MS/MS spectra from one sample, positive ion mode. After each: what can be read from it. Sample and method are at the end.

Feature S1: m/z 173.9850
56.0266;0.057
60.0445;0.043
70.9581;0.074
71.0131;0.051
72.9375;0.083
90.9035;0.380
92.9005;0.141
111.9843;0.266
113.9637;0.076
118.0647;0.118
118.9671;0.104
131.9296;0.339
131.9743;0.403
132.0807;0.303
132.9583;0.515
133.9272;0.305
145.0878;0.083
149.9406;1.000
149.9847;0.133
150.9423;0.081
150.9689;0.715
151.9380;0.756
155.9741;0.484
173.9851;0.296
Likely inorganic or metal-containing ion. tR 0.4 min.

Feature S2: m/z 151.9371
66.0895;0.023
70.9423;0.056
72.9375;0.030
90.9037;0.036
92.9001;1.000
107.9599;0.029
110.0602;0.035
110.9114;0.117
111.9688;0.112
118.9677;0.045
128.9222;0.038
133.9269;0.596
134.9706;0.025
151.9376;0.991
Likely inorganic or metal-containing ion. tR 0.4 min.

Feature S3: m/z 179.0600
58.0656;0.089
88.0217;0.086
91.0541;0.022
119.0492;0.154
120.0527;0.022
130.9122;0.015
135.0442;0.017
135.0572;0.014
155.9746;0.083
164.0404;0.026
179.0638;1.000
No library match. No confident formula. Fragments with one fitting formula: 58.0656 C3H8N+. tR 0.6 min.

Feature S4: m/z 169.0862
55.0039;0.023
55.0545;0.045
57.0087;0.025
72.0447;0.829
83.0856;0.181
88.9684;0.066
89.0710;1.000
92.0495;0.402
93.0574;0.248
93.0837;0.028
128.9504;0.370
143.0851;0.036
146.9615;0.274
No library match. No confident formula. Neutral losses: C3H2O3 to 83.0856. Fragments with one fitting formula: 92.0495 C6H6N+, 89.0710 C3H9N2O+, 83.0856 C6H11+. tR 0.9 min.

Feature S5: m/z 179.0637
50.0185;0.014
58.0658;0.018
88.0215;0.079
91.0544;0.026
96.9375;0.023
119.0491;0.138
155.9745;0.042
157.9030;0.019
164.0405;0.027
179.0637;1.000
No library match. No confident formula. Fragments with one fitting formula: 91.0544 C7H7+. Possible markers: 91.0544 (benzyl or tropylium). tR 0.9 min.

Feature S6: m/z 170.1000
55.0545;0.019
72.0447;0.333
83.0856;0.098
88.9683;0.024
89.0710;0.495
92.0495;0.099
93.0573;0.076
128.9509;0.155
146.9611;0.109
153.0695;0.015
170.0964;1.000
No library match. No confident formula. Fragments with one fitting formula: 89.0710 C3H9N2O+, 83.0856 C6H11+. tR 1.1 min.

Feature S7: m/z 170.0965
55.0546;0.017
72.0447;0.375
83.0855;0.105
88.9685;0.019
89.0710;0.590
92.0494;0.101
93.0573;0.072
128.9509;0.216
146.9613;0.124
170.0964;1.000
The ion is C12H12N+. Some main peaks are unassigned, so the spectrum may be mixed. tR 1.4 min.

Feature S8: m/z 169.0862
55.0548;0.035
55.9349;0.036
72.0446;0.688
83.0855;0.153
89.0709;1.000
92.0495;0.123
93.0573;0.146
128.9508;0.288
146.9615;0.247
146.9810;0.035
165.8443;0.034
Best ion formula, uncertain: C9H13O3+. This spectrum alone may not be enough to confirm it. Some main peaks are unassigned, so the spectrum may be mixed. tR 1.6 min.

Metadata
MS platform: Q Exactive
Method: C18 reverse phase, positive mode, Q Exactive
Run type: blank
Project: CMI - SEED - Cecum Metabolomics
